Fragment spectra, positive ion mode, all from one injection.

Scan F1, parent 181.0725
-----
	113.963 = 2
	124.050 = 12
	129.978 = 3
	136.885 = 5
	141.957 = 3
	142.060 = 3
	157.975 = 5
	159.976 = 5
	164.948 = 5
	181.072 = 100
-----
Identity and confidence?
[M+H]+ of C7H8N4O2; best candidate, uncertain: Theophylline, Cn1c(=O)c2[nH]cnc2n(C)c1=O. RT 1.8 min.

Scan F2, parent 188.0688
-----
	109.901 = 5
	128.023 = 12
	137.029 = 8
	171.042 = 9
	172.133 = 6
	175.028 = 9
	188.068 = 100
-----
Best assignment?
[M+Na]+ of C9H11NO2; best candidate, uncertain: 2-ethoxybenzamide, CCOc1ccccc1C(N)=O. RT 0.6 min.

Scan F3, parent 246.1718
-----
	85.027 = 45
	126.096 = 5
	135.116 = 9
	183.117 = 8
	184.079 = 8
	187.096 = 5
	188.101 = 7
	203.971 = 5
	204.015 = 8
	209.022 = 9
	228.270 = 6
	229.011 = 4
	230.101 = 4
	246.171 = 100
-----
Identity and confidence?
Tentative composition C12H24NO4+. This scan alone may not settle the call. RT 2.1 min.

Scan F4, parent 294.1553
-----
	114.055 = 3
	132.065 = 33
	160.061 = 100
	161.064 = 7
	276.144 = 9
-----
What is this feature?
C12H24NO7+; most likely C12H23NO7 as [M+H]+. No structure assigned. Likely class: Carboxylic acids and derivatives. RT 0.4 min.
Peak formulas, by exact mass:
276.144 C12H22NO6+ (H2O lost)
160.061 C6H10NO4+
132.065 C5H10NO3+

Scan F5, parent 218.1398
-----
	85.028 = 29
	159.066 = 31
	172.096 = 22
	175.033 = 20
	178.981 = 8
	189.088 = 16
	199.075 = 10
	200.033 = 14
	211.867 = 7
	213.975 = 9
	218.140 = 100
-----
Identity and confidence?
Ion formula C10H20NO4+; adduct and structure open. This scan alone may not settle the call. RT 0.4 min.

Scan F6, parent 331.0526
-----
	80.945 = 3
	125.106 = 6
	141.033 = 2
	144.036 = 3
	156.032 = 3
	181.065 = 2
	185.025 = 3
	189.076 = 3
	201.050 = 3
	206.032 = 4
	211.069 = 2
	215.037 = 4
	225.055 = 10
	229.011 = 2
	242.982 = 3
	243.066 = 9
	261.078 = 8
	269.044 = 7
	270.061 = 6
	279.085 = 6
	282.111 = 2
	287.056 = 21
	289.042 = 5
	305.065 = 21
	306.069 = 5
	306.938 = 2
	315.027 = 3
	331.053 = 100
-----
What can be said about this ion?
Neutral losses: C2H2O to 289.042. No confident formula. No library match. RT 0.3 min.

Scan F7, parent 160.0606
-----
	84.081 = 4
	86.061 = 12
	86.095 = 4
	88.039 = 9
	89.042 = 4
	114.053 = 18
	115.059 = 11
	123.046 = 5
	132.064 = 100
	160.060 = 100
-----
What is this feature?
Ion formula C6H10NO4+; adduct and structure open. This scan alone may not settle the call. RT 0.3 min.

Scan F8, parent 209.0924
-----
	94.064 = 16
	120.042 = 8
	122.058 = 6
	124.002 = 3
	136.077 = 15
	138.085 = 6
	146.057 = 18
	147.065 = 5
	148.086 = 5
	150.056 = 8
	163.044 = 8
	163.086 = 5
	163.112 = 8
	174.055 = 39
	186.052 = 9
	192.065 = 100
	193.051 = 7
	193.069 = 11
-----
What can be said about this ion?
Best structure, with high confidence: Kynurenine, Nc1ccccc1C(=O)CC(N)C(=O)O (C10H12N2O3, [M+H]+). Likely class: Organooxygen compounds. This scan alone may not settle the call. RT 0.6 min.
Peak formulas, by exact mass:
192.065 C10H10NO3+ (NH3 lost)
174.055 C10H8NO2+ (H2O + NH3 lost)
163.086 C9H11N2O+ (CH2O2 lost)
150.056 C8H8NO2+ (C2H5NO lost)
Possible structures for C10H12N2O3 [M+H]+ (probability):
Kynurenine, Nc1ccccc1C(=O)CC(N)C(=O)O 93%
something else 7%

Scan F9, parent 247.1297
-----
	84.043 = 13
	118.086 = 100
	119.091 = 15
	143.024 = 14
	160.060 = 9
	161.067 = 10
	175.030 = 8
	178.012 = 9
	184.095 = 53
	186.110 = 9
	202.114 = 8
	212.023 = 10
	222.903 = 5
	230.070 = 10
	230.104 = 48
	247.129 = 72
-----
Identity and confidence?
Ion formula C10H19N2O5+; adduct and structure open. This scan alone may not settle the call. RT 0.5 min.

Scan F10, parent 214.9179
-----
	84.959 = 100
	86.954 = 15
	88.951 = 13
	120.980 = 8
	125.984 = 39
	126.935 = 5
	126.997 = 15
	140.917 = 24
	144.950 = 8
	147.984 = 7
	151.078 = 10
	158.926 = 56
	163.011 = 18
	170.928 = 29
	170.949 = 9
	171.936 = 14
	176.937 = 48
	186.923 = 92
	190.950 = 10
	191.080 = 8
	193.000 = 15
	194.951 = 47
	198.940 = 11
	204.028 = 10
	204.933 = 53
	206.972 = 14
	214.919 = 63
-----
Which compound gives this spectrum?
Reads as inorganic or metal-containing ion. RT 0.2 min.

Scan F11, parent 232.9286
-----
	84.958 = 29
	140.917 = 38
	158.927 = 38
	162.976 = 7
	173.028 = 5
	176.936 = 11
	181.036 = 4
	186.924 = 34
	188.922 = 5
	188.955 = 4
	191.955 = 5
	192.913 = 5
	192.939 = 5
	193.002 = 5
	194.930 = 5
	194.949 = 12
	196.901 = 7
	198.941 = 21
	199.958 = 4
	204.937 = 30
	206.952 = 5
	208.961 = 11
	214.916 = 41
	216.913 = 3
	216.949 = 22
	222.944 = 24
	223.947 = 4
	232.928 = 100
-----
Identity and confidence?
Reads as inorganic or metal-containing ion. RT 0.2 min.

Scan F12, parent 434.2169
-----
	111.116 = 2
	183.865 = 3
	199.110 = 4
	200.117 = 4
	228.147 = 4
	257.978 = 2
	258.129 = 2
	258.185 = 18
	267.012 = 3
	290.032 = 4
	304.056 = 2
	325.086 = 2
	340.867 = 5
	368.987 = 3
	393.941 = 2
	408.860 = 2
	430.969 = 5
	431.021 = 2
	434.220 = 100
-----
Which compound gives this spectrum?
Tentatively dextrorphan O-glucuronide, CN1CCC23CCCCC2C1Cc1ccc(OC2OC(C(=O)O)C(O)C(O)C2O)cc13 or a related isomer (C23H31NO7, [M+H]+). RT 2.2 min.

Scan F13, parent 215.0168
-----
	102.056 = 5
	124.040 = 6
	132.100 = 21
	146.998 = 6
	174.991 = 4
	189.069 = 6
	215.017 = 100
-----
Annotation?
Tentative composition C6H8NaO7+. This scan alone may not settle the call. RT 0.3 min.

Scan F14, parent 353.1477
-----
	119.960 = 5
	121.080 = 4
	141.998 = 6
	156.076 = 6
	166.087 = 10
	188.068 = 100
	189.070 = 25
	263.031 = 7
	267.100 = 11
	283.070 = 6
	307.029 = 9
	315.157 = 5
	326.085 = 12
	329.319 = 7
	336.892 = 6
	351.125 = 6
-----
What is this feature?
Tentative composition C18H22N2NaO4+. RT 0.6 min.
Peak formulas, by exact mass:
283.070 C13H12N2NaO4+ (C5H10 lost)
188.068 C9H11NNaO2+
166.087 C9H12NO2+

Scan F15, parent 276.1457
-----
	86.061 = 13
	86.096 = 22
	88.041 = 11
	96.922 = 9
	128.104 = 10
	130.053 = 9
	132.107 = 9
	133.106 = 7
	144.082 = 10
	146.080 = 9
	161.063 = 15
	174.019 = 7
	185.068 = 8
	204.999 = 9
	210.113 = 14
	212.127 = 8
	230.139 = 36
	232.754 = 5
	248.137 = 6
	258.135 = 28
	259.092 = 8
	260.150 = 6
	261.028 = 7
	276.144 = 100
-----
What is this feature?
Ion formula C12H22NO6+; adduct and structure open. This scan alone may not settle the call. RT 0.4 min.

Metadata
Source: Homo sapiens
Instrument: maXis
Preparation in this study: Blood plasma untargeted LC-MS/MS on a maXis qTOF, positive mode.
Clinical group: after antibiotics
Treatment: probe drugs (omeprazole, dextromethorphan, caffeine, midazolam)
Method: LC-MS/MS positive mode maXis
Time: 360 min after dosing
Material: blood plasma
Project: INN - Drug Metabolism Blood
Accession: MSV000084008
